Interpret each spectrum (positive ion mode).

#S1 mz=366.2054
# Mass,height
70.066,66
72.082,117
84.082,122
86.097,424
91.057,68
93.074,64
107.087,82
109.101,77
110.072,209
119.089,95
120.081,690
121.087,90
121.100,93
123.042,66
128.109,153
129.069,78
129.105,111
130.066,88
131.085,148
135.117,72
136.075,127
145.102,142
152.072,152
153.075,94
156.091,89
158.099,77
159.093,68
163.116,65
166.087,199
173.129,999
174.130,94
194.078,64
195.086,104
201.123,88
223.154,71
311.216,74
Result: Tentative composition C18H28N3O5+. (p = 0.56). Retention 204 s.
Structure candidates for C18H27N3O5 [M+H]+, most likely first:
- Leu-Ser-Phe, CC(C)CC(N)C(=O)NC(CO)C(=O)NC(Cc1ccccc1)C(=O)O (0.20)
- Ser-Leu-Phe, CC(C)CC(NC(=O)C(N)CO)C(=O)NC(Cc1ccccc1)C(=O)O (0.11)
- Thr-Val-Phe, CC(C)C(NC(=O)C(N)C(C)O)C(=O)NC(Cc1ccccc1)C(=O)O (0.07)
- Ser-Ile-Phe, CCC(C)C(NC(=O)C(N)CO)C(=O)NC(Cc1ccccc1)C(=O)O (0.05)
- something else (0.57)

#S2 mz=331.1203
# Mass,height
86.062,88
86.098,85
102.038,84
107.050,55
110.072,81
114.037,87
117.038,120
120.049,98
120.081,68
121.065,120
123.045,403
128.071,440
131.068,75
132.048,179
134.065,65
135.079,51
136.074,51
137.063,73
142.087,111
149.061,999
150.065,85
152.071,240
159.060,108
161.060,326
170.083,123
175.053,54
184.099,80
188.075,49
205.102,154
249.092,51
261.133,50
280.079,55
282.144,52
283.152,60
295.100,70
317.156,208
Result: Tentative composition C18H19O6+. This scan alone may not settle the call. Some main peaks are unassigned, so the spectrum may be mixed. Retention 206 s.

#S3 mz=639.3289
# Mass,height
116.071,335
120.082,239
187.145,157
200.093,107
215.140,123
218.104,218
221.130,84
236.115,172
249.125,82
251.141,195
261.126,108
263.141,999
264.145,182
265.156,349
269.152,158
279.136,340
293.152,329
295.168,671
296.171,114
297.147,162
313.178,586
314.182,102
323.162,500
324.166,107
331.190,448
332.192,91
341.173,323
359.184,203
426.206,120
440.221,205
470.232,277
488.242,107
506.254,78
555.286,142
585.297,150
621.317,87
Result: Mass differences fit 3 H2O to 585.297. Ion C30H47N4O11+, likely [M+H]+ of C30H46N4O11; structure open. This scan alone may not settle the call. (p = 0.78). Retention 208 s.
Structure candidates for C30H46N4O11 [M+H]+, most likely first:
- CC(C)CC(NC(=O)C(NCC(=O)C(O)C(O)C(O)CO)C(C)O)C(=O)NC(Cc1ccccc1)C(=O)N1CCCC1C(=O)O (in silico) (0.13)
- something else (0.87)

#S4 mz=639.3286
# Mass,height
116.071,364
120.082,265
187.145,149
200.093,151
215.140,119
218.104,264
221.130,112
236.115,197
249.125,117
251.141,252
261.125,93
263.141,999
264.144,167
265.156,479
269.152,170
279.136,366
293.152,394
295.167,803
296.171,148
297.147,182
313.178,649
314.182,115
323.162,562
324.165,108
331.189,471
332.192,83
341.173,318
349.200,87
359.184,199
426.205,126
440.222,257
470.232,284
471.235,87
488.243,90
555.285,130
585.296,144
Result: Mass differences fit 3 H2O to 585.296. Ion C30H47N4O11+, likely [M+H]+ of C30H46N4O11; structure open. This scan alone may not settle the call. (p = 0.77). Retention 209 s.
Structure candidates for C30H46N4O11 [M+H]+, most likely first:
- CC(C)CC(NC(=O)C(NCC(=O)C(O)C(O)C(O)CO)C(C)O)C(=O)NC(Cc1ccccc1)C(=O)N1CCCC1C(=O)O (in silico) (0.07)
- CCC(C)C(NC(=O)C(NCC(=O)C(O)C(O)C(O)CO)C(C)O)C(=O)NC(Cc1ccccc1)C(=O)N1CCCC1C(=O)O (in silico) (0.06)
- something else (0.87)

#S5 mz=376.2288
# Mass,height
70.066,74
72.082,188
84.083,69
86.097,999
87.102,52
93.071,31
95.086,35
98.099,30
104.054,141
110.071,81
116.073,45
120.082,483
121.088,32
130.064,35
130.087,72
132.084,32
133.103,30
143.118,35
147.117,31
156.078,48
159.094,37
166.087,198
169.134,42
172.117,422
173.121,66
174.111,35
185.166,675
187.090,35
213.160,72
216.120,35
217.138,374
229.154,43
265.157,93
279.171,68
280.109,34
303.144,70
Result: [M+H]+ of C17H33N3O4S; a weak lead is Met-Leu-Leu, CSCCC(N)C(=O)NC(CC(C)C)C(=O)NC(CC(C)C)C(=O)O or something close to it. This scan alone may not settle the call. (p = 0.52). Retention 212 s.

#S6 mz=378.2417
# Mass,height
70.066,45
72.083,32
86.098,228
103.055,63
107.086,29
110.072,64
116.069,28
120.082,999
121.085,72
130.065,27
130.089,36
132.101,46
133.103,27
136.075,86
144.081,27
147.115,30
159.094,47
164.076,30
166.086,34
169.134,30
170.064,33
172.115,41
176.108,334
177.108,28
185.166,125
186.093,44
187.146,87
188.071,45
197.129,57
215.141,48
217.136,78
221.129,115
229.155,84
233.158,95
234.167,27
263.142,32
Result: [M+H]+ of C20H31N3O4; a weak lead is Ile-Phe-Val, CCC(C)C(N)C(=O)NC(Cc1ccccc1)C(=O)NC(C(=O)O)C(C)C or something close to it. (p = 0.51). Retention 213 s.

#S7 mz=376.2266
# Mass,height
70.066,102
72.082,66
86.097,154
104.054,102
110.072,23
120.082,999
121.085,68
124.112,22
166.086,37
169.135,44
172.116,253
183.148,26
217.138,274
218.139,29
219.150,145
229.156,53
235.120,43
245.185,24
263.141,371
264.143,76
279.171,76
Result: [M+H]+ of C17H33N3O4S; a weak lead is Met-Leu-Leu, CSCCC(N)C(=O)NC(CC(C)C)C(=O)NC(CC(C)C)C(=O)O or something close to it. This scan alone may not settle the call. (p = 0.52). Retention 216 s.

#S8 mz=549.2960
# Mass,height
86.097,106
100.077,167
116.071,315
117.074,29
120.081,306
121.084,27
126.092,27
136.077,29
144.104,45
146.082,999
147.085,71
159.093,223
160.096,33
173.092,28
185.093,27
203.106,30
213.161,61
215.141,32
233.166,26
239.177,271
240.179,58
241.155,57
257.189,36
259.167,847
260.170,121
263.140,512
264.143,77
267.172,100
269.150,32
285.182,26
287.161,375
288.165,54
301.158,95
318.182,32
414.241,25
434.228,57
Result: Low-mass fragments fit 120.081 C8H10N+, 116.071 C5H10NO2+, 100.077 C5H10NO+, 86.097 C5H12N+. Often a marker: 120.081 (phenylalanine immonium); isomers are possible. Retention 219 s.

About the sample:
Organism: Mus musculus
Acquired on: maXis
Preparation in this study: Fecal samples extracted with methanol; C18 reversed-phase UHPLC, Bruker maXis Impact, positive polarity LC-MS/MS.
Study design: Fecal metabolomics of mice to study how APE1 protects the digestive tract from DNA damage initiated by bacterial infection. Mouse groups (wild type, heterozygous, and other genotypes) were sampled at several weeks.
Material: feces
Method: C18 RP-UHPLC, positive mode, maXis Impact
Extract: methanol
Title: SEED Mouse Fecal
